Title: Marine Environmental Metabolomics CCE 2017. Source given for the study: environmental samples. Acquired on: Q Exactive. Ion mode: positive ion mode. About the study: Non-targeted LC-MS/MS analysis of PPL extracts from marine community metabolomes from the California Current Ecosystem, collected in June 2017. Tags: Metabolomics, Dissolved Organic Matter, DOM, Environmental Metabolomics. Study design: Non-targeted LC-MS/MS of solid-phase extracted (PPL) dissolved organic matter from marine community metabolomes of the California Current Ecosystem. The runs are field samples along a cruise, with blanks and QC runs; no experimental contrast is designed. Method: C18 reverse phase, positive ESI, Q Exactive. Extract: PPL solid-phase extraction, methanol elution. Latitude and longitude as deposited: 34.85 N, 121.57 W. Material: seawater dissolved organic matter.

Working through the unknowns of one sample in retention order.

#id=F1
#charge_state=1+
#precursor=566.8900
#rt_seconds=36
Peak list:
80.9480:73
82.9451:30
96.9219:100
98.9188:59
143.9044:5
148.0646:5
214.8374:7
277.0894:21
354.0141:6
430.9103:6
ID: Likely inorganic or metal-containing ion. Estimated probability 0.80.

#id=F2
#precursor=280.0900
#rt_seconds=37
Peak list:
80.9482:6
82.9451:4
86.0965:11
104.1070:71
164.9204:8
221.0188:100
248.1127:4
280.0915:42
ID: By mass alone: 86.0965 C5H12N+.

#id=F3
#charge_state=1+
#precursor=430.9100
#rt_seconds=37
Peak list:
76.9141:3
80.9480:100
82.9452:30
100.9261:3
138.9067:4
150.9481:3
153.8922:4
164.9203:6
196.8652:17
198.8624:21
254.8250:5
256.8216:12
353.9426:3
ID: Likely inorganic or metal-containing ion. Estimated probability 0.80.

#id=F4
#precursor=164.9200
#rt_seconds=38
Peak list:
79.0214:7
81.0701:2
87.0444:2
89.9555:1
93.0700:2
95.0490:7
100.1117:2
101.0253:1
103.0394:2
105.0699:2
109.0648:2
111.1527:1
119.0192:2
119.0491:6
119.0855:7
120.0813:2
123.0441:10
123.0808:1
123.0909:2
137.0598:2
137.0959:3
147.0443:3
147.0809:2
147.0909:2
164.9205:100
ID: Unknown.

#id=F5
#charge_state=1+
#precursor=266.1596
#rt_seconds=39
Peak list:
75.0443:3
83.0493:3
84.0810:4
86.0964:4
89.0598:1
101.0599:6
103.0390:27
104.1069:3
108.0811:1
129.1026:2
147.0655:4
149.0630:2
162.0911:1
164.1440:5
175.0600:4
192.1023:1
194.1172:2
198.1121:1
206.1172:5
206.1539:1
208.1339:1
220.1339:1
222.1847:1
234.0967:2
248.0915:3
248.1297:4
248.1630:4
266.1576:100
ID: Formula candidates: C11H24NO6+ 0.30. Precursor loses C6H10O5 to 104.1069, C6H12O6 to 86.0964. By mass alone: 164.1440 C11H18N+, 147.0655 C6H11O4+, 129.1026 C6H13N2O+, 104.1069 C5H14NO+, 103.0390 C4H7O3+, 101.0599 C5H9O2+, 86.0964 C5H12N+, 84.0810 C5H10N+, 75.0443 C3H7O2+.

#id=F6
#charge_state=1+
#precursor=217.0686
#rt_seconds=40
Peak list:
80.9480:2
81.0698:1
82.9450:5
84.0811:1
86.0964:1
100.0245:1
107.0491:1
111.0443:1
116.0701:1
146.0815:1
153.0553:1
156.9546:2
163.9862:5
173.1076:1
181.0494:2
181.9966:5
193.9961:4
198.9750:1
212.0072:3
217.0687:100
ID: By mass alone: 107.0491 C7H7O+.

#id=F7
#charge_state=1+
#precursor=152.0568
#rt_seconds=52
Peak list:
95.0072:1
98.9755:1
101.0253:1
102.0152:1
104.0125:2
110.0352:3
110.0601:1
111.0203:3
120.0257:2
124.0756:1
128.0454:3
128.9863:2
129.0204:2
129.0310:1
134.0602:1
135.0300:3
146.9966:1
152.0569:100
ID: Ion formula probably C5H6N5O+.

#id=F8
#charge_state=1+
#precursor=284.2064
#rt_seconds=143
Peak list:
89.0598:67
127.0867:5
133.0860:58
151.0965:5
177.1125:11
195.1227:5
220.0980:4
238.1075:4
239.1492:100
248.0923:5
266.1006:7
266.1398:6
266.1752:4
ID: Tentatively 3,6,9,12,15-Pentaoxaheptadecan-1-ol, CCOCCOCCOCCOCCOCCO (C12H26O6, [M+NH4]+). Estimated probability 0.53.
Structure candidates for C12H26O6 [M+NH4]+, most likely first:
  3,6,9,12,15-Pentaoxaheptadecan-1-ol, CCOCCOCCOCCOCCOCCO, p=0.53
  something else, p=0.47
Fragment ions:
  239.1492: C10H23O6+ loss of C2H7N
  195.1227: C8H19O5+ loss of C4H11NO
  151.0965: C6H15O4+
  133.0860: C6H13O3+
  89.0598: C4H9O2+

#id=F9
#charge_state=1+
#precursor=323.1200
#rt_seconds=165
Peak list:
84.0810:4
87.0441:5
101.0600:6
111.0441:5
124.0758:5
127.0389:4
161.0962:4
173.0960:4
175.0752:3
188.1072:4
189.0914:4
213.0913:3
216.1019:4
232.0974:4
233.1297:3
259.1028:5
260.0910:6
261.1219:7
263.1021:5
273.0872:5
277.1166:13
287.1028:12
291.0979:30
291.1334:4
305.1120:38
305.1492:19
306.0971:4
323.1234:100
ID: By mass alone: 127.0389 C6H7O3+, 124.0758 C7H10NO+, 111.0441 C6H7O2+, 101.0600 C5H9O2+, 87.0441 C4H7O2+, 84.0810 C5H10N+.

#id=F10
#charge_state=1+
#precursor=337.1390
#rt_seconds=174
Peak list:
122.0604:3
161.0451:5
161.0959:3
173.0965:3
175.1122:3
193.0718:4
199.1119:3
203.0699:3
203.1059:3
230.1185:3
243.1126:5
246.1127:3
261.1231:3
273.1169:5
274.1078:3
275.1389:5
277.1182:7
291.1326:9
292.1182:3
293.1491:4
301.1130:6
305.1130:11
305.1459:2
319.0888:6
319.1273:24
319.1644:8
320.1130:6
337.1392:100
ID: Ion formula probably C16H21N2O6+. Estimated probability 0.81.
Fragment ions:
  337.1392: C16H21N2O6+ (precursor)
  320.1130: C16H18NO6+ loss of NH3
  305.1130: C15H17N2O5+ loss of CH4O
  293.1491: C15H21N2O4+ loss of CO2
  292.1182: C15H18NO5+ loss of CH3NO
  277.1182: C14H17N2O4+ loss of C2H4O2
  275.1389: C15H19N2O3+ loss of CH2O3
  274.1078: C15H16NO4+ loss of CH5NO2
  261.1231: C14H17N2O3+ loss of C2H4O3
  246.1127: C14H16NO3+ loss of C2H5NO3
  243.1126: C14H15N2O2+ loss of C2H6O4
  230.1185: C14H16NO2+
  203.1059: C13H15O2+
  203.0699: C12H11O3+
  199.1119: C14H15O+
  193.0718: C7H13O6+
  175.1122: C12H15O+
  173.0965: C12H13O+
  161.0959: C11H13O+
  161.0451: C6H9O5+
  122.0604: C7H8NO+

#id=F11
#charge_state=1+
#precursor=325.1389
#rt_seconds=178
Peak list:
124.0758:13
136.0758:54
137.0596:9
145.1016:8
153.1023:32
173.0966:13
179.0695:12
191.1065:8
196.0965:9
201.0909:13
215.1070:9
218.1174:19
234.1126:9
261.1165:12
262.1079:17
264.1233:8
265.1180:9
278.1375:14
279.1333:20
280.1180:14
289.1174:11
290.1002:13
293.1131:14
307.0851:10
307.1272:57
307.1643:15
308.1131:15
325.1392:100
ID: Composition C15H21N2O6+; not identified further. Estimated probability 0.99.
Fragment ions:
  325.1392: C15H21N2O6+ (precursor)
  308.1131: C15H18NO6+ loss of NH3
  293.1131: C14H17N2O5+ loss of CH4O
  280.1180: C14H18NO5+ loss of CH3NO
  279.1333: C14H19N2O4+ loss of CH2O2
  265.1180: C13H17N2O4+ loss of C2H4O2
  264.1233: C14H18NO4+ loss of CH3NO2
  262.1079: C14H16NO4+ loss of CH5NO2
  234.1126: C13H16NO3+ loss of C2H5NO3
  218.1174: C13H16NO2+
  215.1070: C14H15O2+
  201.0909: C13H13O2+
  196.0965: C10H14NO3+
  191.1065: C12H15O2+
  179.0695: C10H11O3+
  173.0966: C12H13O+
  153.1023: C8H13N2O+
  145.1016: C11H13+
  137.0596: C8H9O2+
  136.0758: C8H10NO+
  124.0758: C7H10NO+

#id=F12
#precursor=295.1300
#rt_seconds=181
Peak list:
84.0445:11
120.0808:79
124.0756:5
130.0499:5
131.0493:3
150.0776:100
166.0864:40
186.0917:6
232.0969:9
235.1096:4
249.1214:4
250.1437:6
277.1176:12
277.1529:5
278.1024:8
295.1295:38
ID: [M+H]+ of C14H18N2O5, probably Glutamylphenylalanine, NC(CCC(=O)NC(Cc1ccccc1)C(=O)O)C(=O)O. Class: Carboxylic acids and derivatives. Estimated probability 0.77.
Structure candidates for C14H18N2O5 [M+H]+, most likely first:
  Glutamylphenylalanine, NC(CCC(=O)NC(Cc1ccccc1)C(=O)O)C(=O)O, p=0.77
  something else, p=0.23
Fragment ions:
  295.1295: C14H19N2O5+ (precursor)
  278.1024: C14H16NO5+ loss of NH3
  277.1176: C14H17N2O4+ loss of H2O
  232.0969: C13H14NO3+ loss of CH5NO2
  186.0917: C12H12NO+
  166.0864: C9H12NO2+
  130.0499: C5H8NO3+
  124.0756: C7H10NO+
  120.0808: C8H10N+ phenylalanine immonium
  84.0445: C4H6NO+

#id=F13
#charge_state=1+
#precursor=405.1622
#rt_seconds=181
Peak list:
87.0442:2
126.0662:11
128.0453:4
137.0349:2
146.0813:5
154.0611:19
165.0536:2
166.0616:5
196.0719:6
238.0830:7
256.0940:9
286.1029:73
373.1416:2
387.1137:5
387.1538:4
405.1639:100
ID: Formula candidates: C16H21N8O5+ 0.15. By mass alone: 154.0611 C6H8N3O2+, 146.0813 C6H12NO3+, 126.0662 C5H8N3O+.

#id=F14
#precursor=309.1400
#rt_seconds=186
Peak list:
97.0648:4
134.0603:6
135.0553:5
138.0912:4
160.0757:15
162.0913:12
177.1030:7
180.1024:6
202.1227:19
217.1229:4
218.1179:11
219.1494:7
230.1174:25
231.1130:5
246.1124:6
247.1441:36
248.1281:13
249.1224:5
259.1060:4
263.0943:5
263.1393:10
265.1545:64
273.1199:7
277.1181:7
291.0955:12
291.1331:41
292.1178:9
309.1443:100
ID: Likely calcium adduct ion: CaC10H27N3O3S+. Estimated probability 0.53.

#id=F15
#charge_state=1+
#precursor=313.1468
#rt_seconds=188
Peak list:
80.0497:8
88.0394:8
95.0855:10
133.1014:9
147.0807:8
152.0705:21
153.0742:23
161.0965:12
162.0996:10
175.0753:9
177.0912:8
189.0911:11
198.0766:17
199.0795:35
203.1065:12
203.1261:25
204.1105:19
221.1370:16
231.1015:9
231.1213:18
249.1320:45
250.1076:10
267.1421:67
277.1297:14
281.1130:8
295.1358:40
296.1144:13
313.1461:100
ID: Ion formula probably C15H22NO6+. The selected precursor is its M+1 isotope peak.

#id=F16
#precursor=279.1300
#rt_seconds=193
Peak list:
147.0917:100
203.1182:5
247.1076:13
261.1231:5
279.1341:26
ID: Formula candidates: C9H19N4O6+ 0.10.

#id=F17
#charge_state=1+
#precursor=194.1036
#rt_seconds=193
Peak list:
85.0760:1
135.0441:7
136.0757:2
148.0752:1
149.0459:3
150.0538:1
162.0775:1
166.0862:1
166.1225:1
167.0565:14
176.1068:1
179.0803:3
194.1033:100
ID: Likely siloxane background ion. Estimated probability 0.95.

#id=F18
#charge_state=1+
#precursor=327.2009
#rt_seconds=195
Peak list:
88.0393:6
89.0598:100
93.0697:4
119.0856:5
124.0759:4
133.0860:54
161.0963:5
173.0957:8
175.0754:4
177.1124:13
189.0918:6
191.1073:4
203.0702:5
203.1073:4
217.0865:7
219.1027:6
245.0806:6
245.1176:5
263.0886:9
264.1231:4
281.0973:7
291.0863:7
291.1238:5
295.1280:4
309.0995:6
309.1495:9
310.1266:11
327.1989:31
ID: [M+H]+ of C14H30O8; a weak lead is heptaethylene glycol, OCCOCCOCCOCCOCCOCCOCCO or something close to it. Estimated probability 0.69.
Structure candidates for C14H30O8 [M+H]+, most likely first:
  heptaethylene glycol, OCCOCCOCCOCCOCCOCCOCCO, p=0.14
  something else, p=0.86
Fragment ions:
  327.1989: C14H31O8+ (precursor)
  177.1124: C8H17O4+
  173.0957: C12H13O+
  161.0963: C11H13O+
  133.0860: C6H13O3+
  119.0856: C9H11+
  93.0697: C7H9+
  89.0598: C4H9O2+

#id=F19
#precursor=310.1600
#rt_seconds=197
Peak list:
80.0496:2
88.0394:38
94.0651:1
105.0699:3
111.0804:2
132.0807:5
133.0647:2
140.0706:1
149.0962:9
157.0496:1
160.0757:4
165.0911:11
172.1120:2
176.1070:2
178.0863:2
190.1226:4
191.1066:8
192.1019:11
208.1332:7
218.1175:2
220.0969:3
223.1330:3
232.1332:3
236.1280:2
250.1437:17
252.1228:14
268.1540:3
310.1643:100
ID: Likely calcium adduct ion: CaC11H30N2O3S+. Estimated probability 0.53.
